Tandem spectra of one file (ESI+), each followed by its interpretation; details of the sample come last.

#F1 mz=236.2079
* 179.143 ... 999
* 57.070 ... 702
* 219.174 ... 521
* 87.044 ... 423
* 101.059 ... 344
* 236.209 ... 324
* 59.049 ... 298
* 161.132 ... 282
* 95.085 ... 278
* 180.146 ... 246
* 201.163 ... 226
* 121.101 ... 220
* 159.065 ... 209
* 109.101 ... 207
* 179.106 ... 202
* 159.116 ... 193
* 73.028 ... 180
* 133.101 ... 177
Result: Likely formula C16H26O ([M+H]+, ion C16H27O+). What was isolated is the M+1 isotope of that ion. Confidence 0.88. RT 3.0 min.

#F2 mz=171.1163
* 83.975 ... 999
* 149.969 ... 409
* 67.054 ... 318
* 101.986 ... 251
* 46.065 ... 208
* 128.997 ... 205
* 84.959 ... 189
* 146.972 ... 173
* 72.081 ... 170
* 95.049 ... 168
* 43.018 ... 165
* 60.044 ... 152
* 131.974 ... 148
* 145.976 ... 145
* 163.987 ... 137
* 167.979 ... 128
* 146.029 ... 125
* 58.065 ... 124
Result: Small ions: 67.054 C5H7+. RT 3.0 min.

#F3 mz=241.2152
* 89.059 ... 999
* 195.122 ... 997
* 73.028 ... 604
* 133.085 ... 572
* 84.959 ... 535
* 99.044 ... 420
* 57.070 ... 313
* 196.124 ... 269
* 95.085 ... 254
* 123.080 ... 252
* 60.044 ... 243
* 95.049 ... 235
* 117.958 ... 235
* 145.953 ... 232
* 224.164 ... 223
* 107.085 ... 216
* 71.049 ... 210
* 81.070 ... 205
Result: Small ions: 99.044 C5H7O2+, 95.085 C7H11+, 89.059 C4H9O2+, 81.070 C6H9+, 73.028 C3H5O2+, 71.049 C4H7O+, 57.070 C4H9+. RT 3.0 min.

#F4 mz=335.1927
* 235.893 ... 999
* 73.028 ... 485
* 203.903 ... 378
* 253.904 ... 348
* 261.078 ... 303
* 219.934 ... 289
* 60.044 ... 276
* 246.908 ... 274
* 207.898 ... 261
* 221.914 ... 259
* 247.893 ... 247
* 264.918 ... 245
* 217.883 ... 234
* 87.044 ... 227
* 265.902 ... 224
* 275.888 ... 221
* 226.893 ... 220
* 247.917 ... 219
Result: Small ions: 87.044 C4H7O2+, 73.028 C3H5O2+, 60.044 C2H6NO+. RT 3.0 min.

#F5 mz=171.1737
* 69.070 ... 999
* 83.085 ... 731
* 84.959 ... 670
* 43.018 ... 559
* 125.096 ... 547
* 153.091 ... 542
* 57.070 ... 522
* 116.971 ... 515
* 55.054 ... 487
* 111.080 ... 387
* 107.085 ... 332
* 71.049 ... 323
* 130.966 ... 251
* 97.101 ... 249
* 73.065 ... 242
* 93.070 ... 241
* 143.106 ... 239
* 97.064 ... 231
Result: Likely formula C11H22O ([M+H]+, ion C11H23O+). RT 3.0 min.

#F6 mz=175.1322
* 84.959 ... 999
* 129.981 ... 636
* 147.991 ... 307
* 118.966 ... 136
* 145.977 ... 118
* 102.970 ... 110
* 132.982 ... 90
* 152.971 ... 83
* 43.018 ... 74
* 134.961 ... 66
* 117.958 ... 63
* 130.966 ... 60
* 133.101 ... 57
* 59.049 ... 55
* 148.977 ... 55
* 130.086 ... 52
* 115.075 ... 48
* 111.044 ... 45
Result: Likely formula C9H18O3 ([M+H]+, ion C9H19O3+). Some main peaks are unassigned, so the spectrum may be mixed. RT 3.0 min.

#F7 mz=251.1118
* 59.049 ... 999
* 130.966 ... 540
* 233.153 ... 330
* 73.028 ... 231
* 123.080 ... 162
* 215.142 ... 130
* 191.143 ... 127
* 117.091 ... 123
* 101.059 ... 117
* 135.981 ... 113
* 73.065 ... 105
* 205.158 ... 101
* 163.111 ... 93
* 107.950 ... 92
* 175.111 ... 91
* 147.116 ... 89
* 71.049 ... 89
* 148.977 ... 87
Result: Ion formula probably C10H19O7+. Another ion of the same compound would help confirm this. Confidence 0.78. RT 3.0 min.
Fragment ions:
- 59.049 C3H7O+ (C7H12O6 lost)
- 71.049 C4H7O+ (C6H12O6 lost)
- 73.028 C3H5O2+ (C7H14O5 lost)
- 73.065 C4H9O+ (C6H10O6 lost)
- 101.059 C5H9O2+ (C5H10O5 lost)
- 117.091 C6H13O2+ (C4H6O5 lost)
- 123.080 C8H11O+ (C2H8O6 lost)

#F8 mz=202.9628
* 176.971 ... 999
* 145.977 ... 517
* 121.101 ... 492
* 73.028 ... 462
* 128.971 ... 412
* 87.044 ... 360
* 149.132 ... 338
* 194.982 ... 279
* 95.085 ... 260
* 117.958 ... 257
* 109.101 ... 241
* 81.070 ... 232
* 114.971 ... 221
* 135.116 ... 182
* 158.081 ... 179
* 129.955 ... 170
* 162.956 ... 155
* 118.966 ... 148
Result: Unassigned. RT 3.1 min.

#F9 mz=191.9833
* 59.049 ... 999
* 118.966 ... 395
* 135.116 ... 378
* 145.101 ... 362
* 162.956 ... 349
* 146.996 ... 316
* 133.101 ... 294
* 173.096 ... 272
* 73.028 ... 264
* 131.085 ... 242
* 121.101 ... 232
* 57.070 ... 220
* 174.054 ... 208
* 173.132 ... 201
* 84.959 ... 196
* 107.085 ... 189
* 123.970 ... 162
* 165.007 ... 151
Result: No confident match or formula. RT 3.1 min.

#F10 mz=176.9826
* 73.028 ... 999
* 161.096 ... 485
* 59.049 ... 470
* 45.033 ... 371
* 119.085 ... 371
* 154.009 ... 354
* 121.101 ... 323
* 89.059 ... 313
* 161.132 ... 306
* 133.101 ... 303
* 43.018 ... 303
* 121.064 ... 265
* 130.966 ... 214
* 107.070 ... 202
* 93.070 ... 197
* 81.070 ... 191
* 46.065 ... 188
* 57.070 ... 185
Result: No confident match or formula. RT 3.1 min.

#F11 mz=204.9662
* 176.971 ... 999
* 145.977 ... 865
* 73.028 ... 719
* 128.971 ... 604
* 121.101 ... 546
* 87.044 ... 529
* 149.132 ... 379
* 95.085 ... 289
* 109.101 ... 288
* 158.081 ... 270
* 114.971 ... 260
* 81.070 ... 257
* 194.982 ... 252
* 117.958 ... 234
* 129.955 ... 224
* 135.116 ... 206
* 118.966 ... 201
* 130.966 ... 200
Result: Mass differences fit CO to 176.971, C2H2O3 to 130.966, C3H2O3 to 118.966. RT 3.1 min.

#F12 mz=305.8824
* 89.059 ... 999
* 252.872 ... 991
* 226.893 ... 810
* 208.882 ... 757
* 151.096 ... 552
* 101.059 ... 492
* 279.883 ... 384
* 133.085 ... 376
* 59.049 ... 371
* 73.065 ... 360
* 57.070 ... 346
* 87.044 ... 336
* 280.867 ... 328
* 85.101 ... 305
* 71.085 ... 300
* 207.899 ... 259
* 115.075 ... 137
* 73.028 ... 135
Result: Small ions: 101.059 C5H9O2+, 89.059 C4H9O2+, 87.044 C4H7O2+, 85.101 C6H13+, 73.065 C4H9O+, 73.028 C3H5O2+, 71.085 C5H11+, 59.049 C3H7O+, 57.070 C4H9+. RT 3.1 min.

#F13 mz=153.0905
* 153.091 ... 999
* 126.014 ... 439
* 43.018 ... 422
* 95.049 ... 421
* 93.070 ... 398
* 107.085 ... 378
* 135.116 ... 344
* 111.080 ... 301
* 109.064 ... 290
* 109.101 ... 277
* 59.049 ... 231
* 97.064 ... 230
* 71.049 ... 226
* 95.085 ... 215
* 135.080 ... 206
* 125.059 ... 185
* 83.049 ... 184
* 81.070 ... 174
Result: Likely formula C9H12O2 ([M+H]+, ion C9H13O2+). Confidence 0.90. RT 3.1 min.
Fragment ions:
- 43.018 C2H3O+ (C7H10O lost)
- 59.049 C3H7O+ (C6H6O lost)
- 71.049 C4H7O+ (C5H6O lost)
- 81.070 C6H9+ (C3H4O2 lost)
- 83.049 C5H7O+ (C4H6O lost)
- 93.070 C7H9+ (C2H4O2 lost)
- 95.049 C6H7O+ (C3H6O lost)
- 95.085 C7H11+ (C2H2O2 lost)
- 97.064 C6H9O+ (C3H4O lost)
- 107.085 C8H11+ (CH2O2 lost)
- 109.064 C7H9O+ (C2H4O lost)
- 109.101 C8H13+ (CO2 lost)
- 111.080 C7H11O+ (C2H2O lost)
- 125.059 C7H9O2+ (C2H4 lost)
- 135.080 C9H11O+ (H2O lost)
- 153.091 precursor

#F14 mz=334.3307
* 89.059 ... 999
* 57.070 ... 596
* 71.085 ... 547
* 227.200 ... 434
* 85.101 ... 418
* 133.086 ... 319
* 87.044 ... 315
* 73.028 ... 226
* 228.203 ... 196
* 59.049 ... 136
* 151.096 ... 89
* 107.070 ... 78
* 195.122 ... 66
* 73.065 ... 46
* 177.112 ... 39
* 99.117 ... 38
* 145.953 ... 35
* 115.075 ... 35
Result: Likely formula C19H40O3 ([M+NH4]+, ion C19H44NO3+). Confidence 0.80. RT 3.2 min.
Fragment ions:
- 57.070 C4H9+
- 59.049 C3H7O+
- 71.085 C5H11+
- 73.028 C3H5O2+
- 73.065 C4H9O+
- 85.101 C6H13+
- 87.044 C4H7O2+
- 107.070 C4H11O3+
Candidates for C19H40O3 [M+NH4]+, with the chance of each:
- 2-(2-pentadecoxyethoxy)ethanol, CCCCCCCCCCCCCCCOCCOCCO: 0.46
- other: 0.54

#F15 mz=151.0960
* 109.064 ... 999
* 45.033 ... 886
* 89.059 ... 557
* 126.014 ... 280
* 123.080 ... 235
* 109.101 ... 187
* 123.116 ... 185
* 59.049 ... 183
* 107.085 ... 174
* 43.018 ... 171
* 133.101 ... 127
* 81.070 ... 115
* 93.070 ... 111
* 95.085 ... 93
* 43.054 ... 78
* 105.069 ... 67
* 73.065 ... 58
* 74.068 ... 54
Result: Likely formula C6H14O4 ([M+H]+, ion C6H15O4+). RT 3.2 min.

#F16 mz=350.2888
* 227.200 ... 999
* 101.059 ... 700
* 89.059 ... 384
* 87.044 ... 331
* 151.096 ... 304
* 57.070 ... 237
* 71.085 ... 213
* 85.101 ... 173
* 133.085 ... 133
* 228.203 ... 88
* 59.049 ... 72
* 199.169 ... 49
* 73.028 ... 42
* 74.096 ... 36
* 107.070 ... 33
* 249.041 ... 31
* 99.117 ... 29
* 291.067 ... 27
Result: Likely formula C18H36O5 ([M+NH4]+, ion C18H40NO5+). Confidence 0.91. RT 3.3 min.
Fragment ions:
- 57.070 C4H9+
- 59.049 C3H7O+
- 71.085 C5H11+
- 73.028 C3H5O2+
- 85.101 C6H13+
- 87.044 C4H7O2+
- 101.059 C5H9O2+
- 151.096 C6H15O4+ (C12H25NO lost)
Candidates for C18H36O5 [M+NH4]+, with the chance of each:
- 2-[2-(2-hydroxyethoxy)ethoxy]ethyl dodecanoate, CCCCCCCCCCCC(=O)OCCOCCOCCO: 0.23
- other: 0.77

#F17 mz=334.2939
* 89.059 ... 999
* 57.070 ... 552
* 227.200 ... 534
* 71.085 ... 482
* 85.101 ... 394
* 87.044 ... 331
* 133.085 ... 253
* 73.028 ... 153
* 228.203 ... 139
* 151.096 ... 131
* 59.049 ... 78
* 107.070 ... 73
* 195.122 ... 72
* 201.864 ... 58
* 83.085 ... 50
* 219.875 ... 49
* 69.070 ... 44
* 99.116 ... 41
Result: Ion formula probably C18H40NO4+. Confidence 0.59. RT 3.3 min.
Fragment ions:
- 57.070 C4H9+
- 59.049 C3H7O+
- 69.070 C5H9+
- 71.085 C5H11+
- 73.028 C3H5O2+
- 83.085 C6H11+
- 85.101 C6H13+
- 87.044 C4H7O2+
- 99.116 C7H15+
- 107.070 C4H11O3+
- 151.096 C6H15O4+ (C12H25N lost)
Candidates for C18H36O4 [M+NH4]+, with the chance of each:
- 2-[2-(2-dodec-1-enoxyethoxy)ethoxy]ethanol, CCCCCCCCCCC=COCCOCCOCCO: 0.25
- other: 0.75

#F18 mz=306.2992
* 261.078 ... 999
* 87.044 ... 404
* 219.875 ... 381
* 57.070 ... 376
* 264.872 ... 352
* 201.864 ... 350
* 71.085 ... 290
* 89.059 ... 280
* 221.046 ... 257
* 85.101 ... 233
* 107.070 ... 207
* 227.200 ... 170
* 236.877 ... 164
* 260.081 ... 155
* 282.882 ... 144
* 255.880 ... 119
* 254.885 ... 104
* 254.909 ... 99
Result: Ion formula probably C17H40NO3+. Another ion of the same compound would help confirm this. Some main peaks are unassigned, so the spectrum may be mixed. RT 3.3 min.

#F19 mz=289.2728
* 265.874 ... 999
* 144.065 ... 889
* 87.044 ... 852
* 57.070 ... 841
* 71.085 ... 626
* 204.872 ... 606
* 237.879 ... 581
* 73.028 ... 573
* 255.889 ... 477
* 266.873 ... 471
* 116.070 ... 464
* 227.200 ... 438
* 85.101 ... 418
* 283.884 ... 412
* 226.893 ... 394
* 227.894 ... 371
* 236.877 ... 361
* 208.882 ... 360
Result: Likely formula C17H36O3 ([M+H]+, ion C17H37O3+). Some main peaks are unassigned, so the spectrum may be mixed. RT 3.3 min.

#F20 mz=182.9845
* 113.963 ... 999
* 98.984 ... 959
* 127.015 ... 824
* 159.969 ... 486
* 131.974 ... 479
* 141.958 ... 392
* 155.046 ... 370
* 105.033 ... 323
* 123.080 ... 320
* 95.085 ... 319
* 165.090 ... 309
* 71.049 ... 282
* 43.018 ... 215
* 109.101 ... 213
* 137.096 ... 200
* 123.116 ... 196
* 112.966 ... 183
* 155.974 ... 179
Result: Likely inorganic or metal-containing ion. This scan alone may not settle the call. Confidence 0.78. RT 3.3 min.

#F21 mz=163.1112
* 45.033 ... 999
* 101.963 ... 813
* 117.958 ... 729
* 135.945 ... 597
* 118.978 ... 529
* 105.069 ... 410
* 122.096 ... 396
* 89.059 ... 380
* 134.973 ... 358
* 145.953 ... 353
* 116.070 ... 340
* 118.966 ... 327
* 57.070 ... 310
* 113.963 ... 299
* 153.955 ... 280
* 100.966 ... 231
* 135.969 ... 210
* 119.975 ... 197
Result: Ion formula probably C11H15O+. The call may need more than this one scan. Some main peaks are unassigned, so the spectrum may be mixed. RT 3.3 min.

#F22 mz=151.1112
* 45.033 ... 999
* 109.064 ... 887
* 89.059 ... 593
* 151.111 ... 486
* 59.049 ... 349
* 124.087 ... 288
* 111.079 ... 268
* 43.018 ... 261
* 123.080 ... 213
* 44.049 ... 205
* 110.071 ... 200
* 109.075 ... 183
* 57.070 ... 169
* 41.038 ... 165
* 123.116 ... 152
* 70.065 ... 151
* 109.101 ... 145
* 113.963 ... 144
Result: Mass differences fit CO to 123.116, C2H4 to 123.080, C2H2O to 109.101, C3H6 to 109.064. Small ions: 124.087 C6H10N3+, 123.116 C9H15+, 123.080 C8H11O+, 110.071 C5H8N3+, 109.101 C8H13+, 109.075 C6H9N2+, 109.064 C7H9O+, 59.049 C3H7O+, 57.070 C4H9+, 45.033 C2H5O+, 43.018 C2H3O+, 41.038 C3H5+. RT 3.3 min.

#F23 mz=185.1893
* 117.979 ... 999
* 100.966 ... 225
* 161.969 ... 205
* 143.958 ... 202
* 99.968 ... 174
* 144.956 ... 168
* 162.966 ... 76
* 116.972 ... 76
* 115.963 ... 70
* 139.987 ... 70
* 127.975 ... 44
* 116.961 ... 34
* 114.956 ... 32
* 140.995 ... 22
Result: Composition C12H25O+; not identified further. This scan alone may not settle the call. Some main peaks are unassigned, so the spectrum may be mixed. RT 3.3 min.

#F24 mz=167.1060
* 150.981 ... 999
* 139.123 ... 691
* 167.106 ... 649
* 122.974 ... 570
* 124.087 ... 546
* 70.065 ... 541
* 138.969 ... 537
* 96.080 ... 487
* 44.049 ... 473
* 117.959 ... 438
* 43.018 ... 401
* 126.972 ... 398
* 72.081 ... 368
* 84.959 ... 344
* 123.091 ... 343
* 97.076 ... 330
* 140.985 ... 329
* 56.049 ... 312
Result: Small ions: 124.087 C6H10N3+, 123.091 C7H11N2+, 97.076 C5H9N2+, 96.080 C6H10N+, 72.081 C4H10N+, 44.049 C2H6N+, 43.018 C2H3O+. RT 3.3 min.

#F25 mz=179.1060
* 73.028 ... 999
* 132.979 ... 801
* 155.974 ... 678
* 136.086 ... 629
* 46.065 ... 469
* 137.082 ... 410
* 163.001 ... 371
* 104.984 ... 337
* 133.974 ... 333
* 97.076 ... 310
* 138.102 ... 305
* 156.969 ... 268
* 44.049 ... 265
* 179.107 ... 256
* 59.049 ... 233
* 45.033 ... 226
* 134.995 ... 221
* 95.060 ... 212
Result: Small ions: 138.102 C7H12N3+, 136.086 C7H10N3+, 73.028 C3H5O2+, 59.049 C3H7O+, 46.065 C2H8N+, 45.033 C2H5O+, 44.049 C2H6N+. RT 3.3 min.

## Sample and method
Source: Archangium primigenium
MS platform: Orbitrap Fusion
Method: Orbitrap Fusion
Study: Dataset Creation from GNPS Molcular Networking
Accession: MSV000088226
